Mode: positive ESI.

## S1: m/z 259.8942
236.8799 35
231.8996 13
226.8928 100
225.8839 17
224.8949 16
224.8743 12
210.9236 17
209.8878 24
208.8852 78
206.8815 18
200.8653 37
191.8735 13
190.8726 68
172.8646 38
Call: Likely inorganic or metal-containing ion. Confidence 0.80. Retention 12.3 min.

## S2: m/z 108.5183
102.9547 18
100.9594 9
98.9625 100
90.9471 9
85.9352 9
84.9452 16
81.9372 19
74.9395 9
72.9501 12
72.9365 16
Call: Likely inorganic or metal-containing ion. A better scan would help confirm this. Confidence 0.78. Retention 12.2 min.

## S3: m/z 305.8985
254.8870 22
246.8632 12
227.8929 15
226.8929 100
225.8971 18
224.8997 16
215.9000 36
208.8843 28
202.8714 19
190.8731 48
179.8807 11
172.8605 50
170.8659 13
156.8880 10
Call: Likely inorganic or metal-containing ion. Confidence 0.80. Retention 12.3 min.

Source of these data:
Source: Mus musculus
Acquired on: impact
Study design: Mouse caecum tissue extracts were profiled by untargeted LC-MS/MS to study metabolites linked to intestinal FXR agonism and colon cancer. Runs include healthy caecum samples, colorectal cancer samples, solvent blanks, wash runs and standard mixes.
Extract: methanol-water (1:1)
Health: healthy
Material: caecum tissue
Method: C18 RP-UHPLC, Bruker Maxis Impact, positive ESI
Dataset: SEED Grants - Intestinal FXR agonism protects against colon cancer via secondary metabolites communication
Keywords: SEED Grants, Mouse, GNPS, Metabolomics
